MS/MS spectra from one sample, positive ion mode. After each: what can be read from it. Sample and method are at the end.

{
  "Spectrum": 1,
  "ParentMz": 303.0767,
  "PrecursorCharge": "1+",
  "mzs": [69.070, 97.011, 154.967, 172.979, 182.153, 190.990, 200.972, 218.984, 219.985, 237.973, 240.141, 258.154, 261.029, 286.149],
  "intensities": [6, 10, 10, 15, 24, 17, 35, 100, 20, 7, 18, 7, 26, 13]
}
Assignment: By mass alone: 69.070 C5H9+. Retention time: 289 s. CE 40.

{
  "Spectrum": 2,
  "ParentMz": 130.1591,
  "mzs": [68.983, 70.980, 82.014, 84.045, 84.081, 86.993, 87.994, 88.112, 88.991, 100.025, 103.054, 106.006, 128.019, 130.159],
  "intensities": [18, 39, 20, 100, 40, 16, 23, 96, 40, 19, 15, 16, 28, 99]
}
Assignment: Mass differences fit C3H6 to 88.112. The ion is C8H20N+. A better scan would help confirm this. The spectrum may be mixed. Retention time: 310 s. CE 40.

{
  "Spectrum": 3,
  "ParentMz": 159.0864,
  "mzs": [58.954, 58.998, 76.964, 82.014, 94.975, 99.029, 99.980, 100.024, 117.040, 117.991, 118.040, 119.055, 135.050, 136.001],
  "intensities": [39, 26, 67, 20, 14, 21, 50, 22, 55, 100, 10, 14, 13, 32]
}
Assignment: Mass differences fit C3H6 to 117.040. Retention time: 344 s. CE 40.

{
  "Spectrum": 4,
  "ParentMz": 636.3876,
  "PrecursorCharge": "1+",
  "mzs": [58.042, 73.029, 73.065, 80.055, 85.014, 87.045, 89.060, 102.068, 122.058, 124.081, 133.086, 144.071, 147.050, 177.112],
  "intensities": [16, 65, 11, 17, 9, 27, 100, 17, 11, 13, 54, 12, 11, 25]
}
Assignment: By mass alone: 133.086 C6H13O3+, 89.060 C4H9O2+, 73.029 C3H5O2+. Commonly read as 133.086 (polyethylene glycol unit), 89.060 (polyethylene glycol unit), though other structures fit. The spectrum may be mixed. Retention time: 345 s. CE 40.

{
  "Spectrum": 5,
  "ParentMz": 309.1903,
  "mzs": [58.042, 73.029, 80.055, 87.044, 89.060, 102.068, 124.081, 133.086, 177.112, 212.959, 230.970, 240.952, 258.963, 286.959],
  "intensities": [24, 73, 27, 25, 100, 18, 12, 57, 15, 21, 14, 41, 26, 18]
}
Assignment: Formula candidates: C14H29O7+, score 0.52. If right, neutral C14H28O7, [M+H]+. Assuming C14H29O7+: main product ions: 133.086 C6H13O3+, 89.060 C4H9O2+, 73.029 C3H5O2+. Retention time: 346 s. CE 40.

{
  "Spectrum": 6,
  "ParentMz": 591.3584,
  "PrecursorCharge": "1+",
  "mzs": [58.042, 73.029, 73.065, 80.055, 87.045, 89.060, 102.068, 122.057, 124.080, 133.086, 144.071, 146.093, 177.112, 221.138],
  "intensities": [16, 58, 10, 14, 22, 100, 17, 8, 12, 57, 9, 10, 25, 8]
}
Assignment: [M+H]+ of C26H54O14; best candidate, uncertain: HO-PEG13-OH, OCCOCCOCCOCCOCCOCCOCCOCCOCCOCCOCCOCCOCCO. (p = 0.59) The spectrum may be mixed. Retention time: 347 s. CE 40.
Structure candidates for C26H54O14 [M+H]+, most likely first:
- HO-PEG13-OH, OCCOCCOCCOCCOCCOCCOCCOCCOCCOCCOCCOCCOCCO 59%
- something else 41%

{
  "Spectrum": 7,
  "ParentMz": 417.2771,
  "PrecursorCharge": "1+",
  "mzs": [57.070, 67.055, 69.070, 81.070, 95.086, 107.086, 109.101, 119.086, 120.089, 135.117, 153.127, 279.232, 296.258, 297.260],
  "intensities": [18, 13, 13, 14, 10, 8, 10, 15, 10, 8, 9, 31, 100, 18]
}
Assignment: By mass alone: 119.086 C9H11+, 81.070 C6H9+, 57.070 C4H9+. Formula candidates: C21H41N2O4S+, score 0.29. Retention time: 360 s. CE 40.

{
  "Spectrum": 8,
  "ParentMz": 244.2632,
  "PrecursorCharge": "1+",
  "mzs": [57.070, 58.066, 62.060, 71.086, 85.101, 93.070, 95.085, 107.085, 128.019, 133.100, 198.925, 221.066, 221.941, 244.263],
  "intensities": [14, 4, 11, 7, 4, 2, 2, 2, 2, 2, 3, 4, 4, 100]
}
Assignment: Peaks explained: 71.086 C5H11+, 62.060 C2H8NO+, 58.066 C3H8N+, 57.070 C4H9+. Best ion formula, uncertain: C15H34NO+. (p = 0.85). Retention time: 363 s. CE 40.
Structure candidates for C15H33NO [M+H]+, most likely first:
- 2-(tridecan-2-ylamino)ethanol, CCCCCCCCCCCC(C)NCCO 14%
- laurixamine, CCCCCCCCCCCCOCCCN 6%
- something else 80%

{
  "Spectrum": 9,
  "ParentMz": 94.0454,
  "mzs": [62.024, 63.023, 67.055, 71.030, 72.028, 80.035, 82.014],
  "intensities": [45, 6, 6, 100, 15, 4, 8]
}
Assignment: Unknown. Retention time: 368 s. CE 40.

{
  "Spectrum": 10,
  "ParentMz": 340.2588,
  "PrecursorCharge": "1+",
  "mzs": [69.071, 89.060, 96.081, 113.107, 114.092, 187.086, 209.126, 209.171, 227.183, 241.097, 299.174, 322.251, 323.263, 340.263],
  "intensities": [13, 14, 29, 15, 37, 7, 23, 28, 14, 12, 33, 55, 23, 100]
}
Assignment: By mass alone: 114.092 C6H12NO+, 113.107 C6H13N2+, 96.081 C6H10N+. Retention time: 368 s. CE 40.

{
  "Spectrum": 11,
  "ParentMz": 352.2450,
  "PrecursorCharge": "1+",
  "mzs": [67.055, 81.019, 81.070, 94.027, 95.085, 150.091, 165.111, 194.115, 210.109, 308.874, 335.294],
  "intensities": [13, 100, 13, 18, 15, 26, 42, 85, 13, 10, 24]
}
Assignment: Likely formula C18H35NO4 ([M+Na]+, ion C18H35NNaO4+). (p = 0.75). Retention time: 382 s. CE 40.
Structure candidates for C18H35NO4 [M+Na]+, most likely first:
- CCCCCCCCC1OOC(CCCCCCCC(N)=O)O1 (in silico) 19%
- something else 81%

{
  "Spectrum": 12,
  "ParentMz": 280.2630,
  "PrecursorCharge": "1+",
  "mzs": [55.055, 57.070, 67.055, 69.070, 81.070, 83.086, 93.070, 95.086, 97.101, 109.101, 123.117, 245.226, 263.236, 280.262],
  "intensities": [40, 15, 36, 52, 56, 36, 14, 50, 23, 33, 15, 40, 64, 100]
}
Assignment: Mass differences fit NH3 to 263.236, H2O + NH3 to 245.226. The ion is C18H34NO+. (p = 1.00). Retention time: 387 s. CE 40.

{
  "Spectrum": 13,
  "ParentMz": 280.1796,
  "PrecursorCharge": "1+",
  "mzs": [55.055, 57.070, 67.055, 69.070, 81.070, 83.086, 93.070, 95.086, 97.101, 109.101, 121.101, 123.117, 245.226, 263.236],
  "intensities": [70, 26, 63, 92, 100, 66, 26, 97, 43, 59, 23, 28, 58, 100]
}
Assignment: By mass alone: 95.086 C7H11+, 81.070 C6H9+, 69.070 C5H9+. The spectrum may be mixed. Retention time: 387 s. CE 40.

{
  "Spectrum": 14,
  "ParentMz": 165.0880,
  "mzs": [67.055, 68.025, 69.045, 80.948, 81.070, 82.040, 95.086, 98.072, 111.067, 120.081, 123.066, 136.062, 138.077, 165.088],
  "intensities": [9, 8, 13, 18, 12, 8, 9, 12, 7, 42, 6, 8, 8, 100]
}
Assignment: Mass differences fit HCN to 138.077. Best ion formula, uncertain: C6H9N6+. This spectrum alone may not be enough to confirm it. Retention time: 405 s. CE 40.

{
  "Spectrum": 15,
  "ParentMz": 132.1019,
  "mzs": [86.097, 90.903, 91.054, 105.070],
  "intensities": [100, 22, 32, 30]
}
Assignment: Mass differences fit CH2O2 to 86.097. Likely formula C6H13NO2 ([M+H]+, ion C6H14NO2+). Likely class: Carboxylic acids and derivatives. (p = 0.79). Retention time: 410 s. CE 40.
Structure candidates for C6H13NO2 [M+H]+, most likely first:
- Leucine, CC(C)CC(N)C(=O)O 27%
- Isoleucine, CCC(C)C(N)C(=O)O 4%
- something else 69%

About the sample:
Organism or sample type: Homo sapiens
Acquired on: Thermo Q Exactive HF-X Orbitrap
Run details: strain: SNU-668 Erastin-resistant; genotype: non-targeting control shRNA; material: gastric cancer cells; method: positive ion mode; sample source: NC5; treatment: Control
Data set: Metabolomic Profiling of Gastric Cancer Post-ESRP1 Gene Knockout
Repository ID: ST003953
